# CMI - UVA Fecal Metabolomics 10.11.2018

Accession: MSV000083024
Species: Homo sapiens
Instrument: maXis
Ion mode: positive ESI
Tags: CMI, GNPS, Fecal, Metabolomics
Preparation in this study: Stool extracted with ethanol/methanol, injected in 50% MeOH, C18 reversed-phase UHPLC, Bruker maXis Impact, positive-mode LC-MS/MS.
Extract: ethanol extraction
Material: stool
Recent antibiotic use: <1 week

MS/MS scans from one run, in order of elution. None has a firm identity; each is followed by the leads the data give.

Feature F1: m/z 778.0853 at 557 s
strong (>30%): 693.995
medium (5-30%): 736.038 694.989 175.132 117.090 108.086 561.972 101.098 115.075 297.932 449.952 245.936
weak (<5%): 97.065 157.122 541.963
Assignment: Neutral losses: C3H6 to 736.038. Fragments with one fitting formula: 115.075 C6H11O2+. No confident formula. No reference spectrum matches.

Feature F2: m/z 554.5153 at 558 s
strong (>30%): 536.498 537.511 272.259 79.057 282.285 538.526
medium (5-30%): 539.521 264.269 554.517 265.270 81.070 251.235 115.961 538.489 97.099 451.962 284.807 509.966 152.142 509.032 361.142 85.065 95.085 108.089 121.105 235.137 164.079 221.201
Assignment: Composition C34H68NO4+; not identified further. Much of the strong signal is not assigned to this ion.

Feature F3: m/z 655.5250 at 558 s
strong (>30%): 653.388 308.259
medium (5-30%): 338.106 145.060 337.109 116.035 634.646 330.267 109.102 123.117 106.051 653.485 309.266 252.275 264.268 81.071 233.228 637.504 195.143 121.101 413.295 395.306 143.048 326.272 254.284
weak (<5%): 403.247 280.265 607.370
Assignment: Ion formula probably C37H71N2O7+. A better scan would help confirm this.

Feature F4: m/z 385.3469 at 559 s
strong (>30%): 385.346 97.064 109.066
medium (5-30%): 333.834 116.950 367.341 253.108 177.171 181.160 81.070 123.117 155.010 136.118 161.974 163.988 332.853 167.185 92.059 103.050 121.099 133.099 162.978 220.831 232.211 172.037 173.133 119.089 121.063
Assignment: Ion formula probably C27H45O+. Much of the strong signal is not assigned to this ion.

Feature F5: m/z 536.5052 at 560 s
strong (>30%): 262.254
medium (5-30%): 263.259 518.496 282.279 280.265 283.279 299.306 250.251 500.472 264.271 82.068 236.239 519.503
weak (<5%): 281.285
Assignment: Ion formula probably C34H66NO3+.

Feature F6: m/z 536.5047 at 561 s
strong (>30%): 262.253 [C18H32N+] 282.280 [C18H36NO+]
medium (5-30%): 263.257 250.255 280.269 283.274 264.269 [C18H34N+] 518.498 299.301 82.064 489.801 236.236 [C16H30N+] 281.298 421.235 81.071 519.495 109.100 251.050 95.083 151.151 420.256
weak (<5%): 500.489 107.088 439.247 121.104 125.093 108.080 [C7H10N+] 306.819
Assignment: Likely formula C34H65NO3 ([M+H]+, ion C34H66NO3+). Class: Sphingolipids. Estimated probability 0.96.

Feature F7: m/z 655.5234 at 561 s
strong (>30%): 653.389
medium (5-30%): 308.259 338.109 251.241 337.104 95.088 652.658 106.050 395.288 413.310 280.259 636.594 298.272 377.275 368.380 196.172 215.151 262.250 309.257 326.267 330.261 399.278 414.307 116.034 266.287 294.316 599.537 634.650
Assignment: Fragments with one fitting formula: 116.034 C4H6NO3+, 106.050 C3H8NO3+. No confident formula. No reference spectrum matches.

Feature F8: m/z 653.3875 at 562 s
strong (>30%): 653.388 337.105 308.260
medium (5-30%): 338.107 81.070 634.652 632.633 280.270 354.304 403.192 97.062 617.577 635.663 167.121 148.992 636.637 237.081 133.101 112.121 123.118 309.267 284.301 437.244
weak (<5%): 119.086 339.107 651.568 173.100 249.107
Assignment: Fragments with one fitting formula: 119.086 C9H11+, 81.070 C6H9+. No confident formula. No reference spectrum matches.

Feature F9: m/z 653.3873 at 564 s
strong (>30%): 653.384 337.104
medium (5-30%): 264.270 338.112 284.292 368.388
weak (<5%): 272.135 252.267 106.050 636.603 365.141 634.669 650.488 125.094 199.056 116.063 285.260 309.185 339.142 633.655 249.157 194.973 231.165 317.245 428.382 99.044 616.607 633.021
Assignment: Fragments with one fitting formula: 106.050 C3H8NO3+, 99.044 C5H7O2+. No confident formula. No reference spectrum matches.

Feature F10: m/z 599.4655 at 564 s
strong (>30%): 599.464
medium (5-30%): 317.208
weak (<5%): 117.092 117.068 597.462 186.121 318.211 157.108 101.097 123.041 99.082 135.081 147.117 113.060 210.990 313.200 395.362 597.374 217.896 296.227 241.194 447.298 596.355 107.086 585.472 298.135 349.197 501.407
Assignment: Fragments with one fitting formula: 135.081 C9H11O+, 113.060 C6H9O2+, 107.086 C8H11+. No confident formula. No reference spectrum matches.

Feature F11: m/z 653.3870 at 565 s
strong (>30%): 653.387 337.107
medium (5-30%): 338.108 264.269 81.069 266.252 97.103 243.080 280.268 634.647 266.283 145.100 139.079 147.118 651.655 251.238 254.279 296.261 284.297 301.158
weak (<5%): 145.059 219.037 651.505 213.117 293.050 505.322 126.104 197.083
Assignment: Fragments with one fitting formula: 81.069 C6H9+. No confident formula. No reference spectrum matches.

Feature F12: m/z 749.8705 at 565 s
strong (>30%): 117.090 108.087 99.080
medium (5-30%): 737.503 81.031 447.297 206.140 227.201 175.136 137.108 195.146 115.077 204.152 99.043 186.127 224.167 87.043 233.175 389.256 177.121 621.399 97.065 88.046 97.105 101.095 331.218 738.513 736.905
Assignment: Fragments with one fitting formula: 99.080 C6H11O+, 97.065 C6H9O+. No confident formula. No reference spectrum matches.

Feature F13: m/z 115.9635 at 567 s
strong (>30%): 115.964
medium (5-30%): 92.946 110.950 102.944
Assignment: Likely inorganic or metal-containing ion. A better scan would help confirm this. Estimated probability 0.78.

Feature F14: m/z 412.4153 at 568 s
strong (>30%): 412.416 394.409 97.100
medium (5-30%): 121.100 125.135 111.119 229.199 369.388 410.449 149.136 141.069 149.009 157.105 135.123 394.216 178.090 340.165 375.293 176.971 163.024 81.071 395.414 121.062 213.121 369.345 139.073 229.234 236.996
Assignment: Ion formula probably C26H54NO2+. A better scan would help confirm this.

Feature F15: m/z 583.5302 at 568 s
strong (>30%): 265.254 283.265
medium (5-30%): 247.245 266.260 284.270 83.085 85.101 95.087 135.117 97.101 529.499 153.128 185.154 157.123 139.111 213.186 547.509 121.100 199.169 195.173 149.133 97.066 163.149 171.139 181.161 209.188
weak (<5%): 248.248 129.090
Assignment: Likely formula C36H70O5 ([M+H]+, ion C36H71O5+).

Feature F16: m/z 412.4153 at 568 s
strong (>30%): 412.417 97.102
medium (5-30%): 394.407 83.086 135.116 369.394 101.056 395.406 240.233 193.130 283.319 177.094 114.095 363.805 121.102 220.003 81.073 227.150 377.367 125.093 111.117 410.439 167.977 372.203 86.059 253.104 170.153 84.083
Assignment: Ion formula probably C26H54NO2+.

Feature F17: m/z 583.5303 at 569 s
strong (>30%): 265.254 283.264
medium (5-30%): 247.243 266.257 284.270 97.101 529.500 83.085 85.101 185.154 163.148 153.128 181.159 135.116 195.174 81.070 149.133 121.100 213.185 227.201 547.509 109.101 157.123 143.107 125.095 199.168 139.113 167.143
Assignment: Likely formula C36H70O5 ([M+H]+, ion C36H71O5+).

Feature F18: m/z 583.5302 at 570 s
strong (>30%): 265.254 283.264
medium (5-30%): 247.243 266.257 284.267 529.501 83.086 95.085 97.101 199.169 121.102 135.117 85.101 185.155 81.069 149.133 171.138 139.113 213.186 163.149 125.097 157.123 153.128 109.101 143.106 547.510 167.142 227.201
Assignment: Likely formula C36H70O5 ([M+H]+, ion C36H71O5+).

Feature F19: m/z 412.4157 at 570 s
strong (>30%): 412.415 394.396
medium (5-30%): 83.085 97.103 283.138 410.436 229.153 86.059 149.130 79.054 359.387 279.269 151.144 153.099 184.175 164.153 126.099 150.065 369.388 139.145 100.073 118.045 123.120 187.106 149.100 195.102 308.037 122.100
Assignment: Ion formula probably C26H54NO2+. A better scan would help confirm this. Much of the strong signal is not assigned to this ion.
